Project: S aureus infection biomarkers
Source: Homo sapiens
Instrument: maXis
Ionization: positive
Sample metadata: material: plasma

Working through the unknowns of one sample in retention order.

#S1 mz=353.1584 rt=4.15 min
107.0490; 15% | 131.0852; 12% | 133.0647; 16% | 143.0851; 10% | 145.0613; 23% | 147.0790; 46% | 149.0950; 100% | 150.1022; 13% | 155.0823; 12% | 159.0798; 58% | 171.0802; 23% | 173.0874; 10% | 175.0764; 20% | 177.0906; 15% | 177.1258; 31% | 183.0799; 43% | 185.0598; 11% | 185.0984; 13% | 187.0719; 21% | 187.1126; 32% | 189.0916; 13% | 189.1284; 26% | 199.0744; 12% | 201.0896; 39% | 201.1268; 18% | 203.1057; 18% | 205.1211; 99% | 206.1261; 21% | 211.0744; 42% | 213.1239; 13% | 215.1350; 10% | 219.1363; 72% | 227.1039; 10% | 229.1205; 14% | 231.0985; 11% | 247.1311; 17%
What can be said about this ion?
C18H25O7+; most likely C18H24O7 as [M+H]+. No structure assigned. (p = 0.76).
Assigned peaks: 107.0490: C7H7O+; 131.0852: C10H11+; 133.0647: C9H9O+; 143.0851: C11H11+; 147.0790: C10H11O+; 149.0950: C10H13O+; 159.0798: C11H11O+ (C7H14O6 lost); 171.0802: C12H11O+ (C6H14O6 lost); 177.0906: C11H13O2+ (C7H12O5 lost); 177.1258: C12H17O+ (C6H8O6 lost); 183.0799: C13H11O+ (C5H14O6 lost); 185.0598: C12H9O2+ (C6H16O5 lost); 189.0916: C12H13O2+ (C6H12O5 lost); 201.0896: C13H13O2+ (C5H12O5 lost); 201.1268: C14H17O+ (C4H8O6 lost); 203.1057: C13H15O2+ (C5H10O5 lost); 205.1211: C13H17O2+ (C5H8O5 lost); 219.1363: C14H19O2+ (C4H6O5 lost); 227.1039: C15H15O2+ (C3H10O5 lost); 229.1205: C15H17O2+ (C3H8O5 lost); 231.0985: C14H15O3+ (C4H10O4 lost); 247.1311: C15H19O3+ (C3H6O4 lost)

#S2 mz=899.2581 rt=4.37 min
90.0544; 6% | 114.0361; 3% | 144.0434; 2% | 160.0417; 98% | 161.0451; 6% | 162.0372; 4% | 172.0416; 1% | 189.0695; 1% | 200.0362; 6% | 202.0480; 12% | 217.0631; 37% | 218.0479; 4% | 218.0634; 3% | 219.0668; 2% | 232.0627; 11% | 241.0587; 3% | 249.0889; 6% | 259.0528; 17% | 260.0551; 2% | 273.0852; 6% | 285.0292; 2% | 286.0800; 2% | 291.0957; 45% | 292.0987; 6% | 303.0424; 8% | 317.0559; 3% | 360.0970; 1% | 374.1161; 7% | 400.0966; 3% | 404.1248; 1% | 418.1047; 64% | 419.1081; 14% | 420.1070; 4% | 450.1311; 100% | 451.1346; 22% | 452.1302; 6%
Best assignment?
C40H47N6O14S2+; most likely C20H23N3O7S as [2M+H]+. No structure assigned. Another ion of the same compound would help confirm this. (p = 0.79).
Assigned peaks: 90.0544: C3H8NO2+; 160.0417: C6H10NO2S+; 200.0362: C8H10NO3S+

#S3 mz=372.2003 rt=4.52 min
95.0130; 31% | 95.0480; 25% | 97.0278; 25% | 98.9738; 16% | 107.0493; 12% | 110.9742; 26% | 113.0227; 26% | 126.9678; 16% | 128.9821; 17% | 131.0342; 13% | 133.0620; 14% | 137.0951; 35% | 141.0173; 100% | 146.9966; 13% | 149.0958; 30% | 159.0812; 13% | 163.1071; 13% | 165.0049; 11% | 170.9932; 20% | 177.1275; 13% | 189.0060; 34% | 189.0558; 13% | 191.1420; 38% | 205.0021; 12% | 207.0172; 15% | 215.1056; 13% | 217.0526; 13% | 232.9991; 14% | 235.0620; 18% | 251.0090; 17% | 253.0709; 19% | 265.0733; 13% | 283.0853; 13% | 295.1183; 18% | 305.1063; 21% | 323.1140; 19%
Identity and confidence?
Tentatively Propofol .beta.-Glucuronide, CC(C)c1cccc(C(C)C)c1OC1OC(C(=O)O)C(O)C(O)C1O or a related isomer (C18H26O7, [M+NH4]+). (p = 0.51).
Assigned peaks: 95.0130: C5H3O2+; 95.0480: C6H7O+; 97.0278: C5H5O2+; 107.0493: C7H7O+; 113.0227: C5H5O3+; 128.9821: C4HO5+; 131.0342: C5H7O4+; 137.0951: C9H13O+; 141.0173: C6H5O4+; 149.0958: C10H13O+; 177.1275: C12H17O+ (C6H13NO6 lost); 191.1420: C13H19O+ (C5H11NO6 lost); 295.1183: C15H19O6+ (C3H11NO lost)
Ranked candidates for C18H26O7 [M+NH4]+: Propofol .beta.-Glucuronide, CC(C)c1cccc(C(C)C)c1OC1OC(C(=O)O)C(O)C(O)C1O (0.43); not listed (0.57)

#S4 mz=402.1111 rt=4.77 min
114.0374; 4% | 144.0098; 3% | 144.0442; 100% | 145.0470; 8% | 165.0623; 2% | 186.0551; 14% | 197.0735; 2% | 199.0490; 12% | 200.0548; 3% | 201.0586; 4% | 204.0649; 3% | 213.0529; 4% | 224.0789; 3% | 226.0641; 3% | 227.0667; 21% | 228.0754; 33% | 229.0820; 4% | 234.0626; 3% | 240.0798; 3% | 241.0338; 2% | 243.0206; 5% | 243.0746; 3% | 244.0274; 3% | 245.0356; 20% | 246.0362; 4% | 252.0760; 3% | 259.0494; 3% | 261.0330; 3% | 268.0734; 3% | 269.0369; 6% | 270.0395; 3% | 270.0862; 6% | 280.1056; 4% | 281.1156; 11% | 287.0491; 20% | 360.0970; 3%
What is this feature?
Likely oxacillin, Cc1onc(-c2ccccc2)c1C(=O)NC1C(=O)N2C1SC(C)(C)C2C(=O)O or a close isomer (C19H19N3O5S, [M+H]+). Class: Carboxylic acids and derivatives. (p = 0.85).
Assigned peaks: 114.0374: C5H8NS+; 144.0442: C9H6NO+; 199.0490: C11H7N2O2+; 228.0754: C12H10N3O2+ (C7H10O3S lost); 229.0820: C9H13N2O5+ (C10H7NS lost); 243.0206: C12H7N2O2S+ (C7H13NO3 lost); 245.0356: C12H9N2O2S+ (C7H11NO3 lost); 269.0369: C14H9N2O2S+ (C5H11NO3 lost); 270.0862: C14H12N3O3+ (C5H8O2S lost); 280.1056: C16H14N3O2+ (C3H6O3S lost); 281.1156: C18H17O3+ (CH3N3O2S lost); 287.0491: C14H11N2O3S+ (C5H9NO2 lost)
Ranked candidates for C19H19N3O5S [M+H]+: oxacillin, Cc1onc(-c2ccccc2)c1C(=O)NC1C(=O)N2C1SC(C)(C)C2C(=O)O (0.38); Cc1onc(-c2ccccc2)c1C1=NC(C(=O)O)C2SC(C)(C)C(C(=O)O)N12 (0.28); not listed (0.34)

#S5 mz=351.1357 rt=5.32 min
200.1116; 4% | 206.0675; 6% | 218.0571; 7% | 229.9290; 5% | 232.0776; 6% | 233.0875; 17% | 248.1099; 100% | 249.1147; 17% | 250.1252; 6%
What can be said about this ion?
Candidate ion formulas, none certain: C17H23N2O4S+, score 0.54. The first would be C17H22N2O4S as [M+H]+. Under C17H23N2O4S+: peaks explained: 250.1252 C14H20NOS+, 248.1099 C14H18NOS+, 232.0776 C13H14NOS+.

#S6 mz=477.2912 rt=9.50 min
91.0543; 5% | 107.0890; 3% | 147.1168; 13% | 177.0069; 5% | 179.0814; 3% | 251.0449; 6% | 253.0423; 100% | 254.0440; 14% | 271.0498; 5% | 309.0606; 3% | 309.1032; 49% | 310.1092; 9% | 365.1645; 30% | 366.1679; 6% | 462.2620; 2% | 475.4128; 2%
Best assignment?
By mass alone: 147.1168 C11H15+, 91.0543 C7H7+.
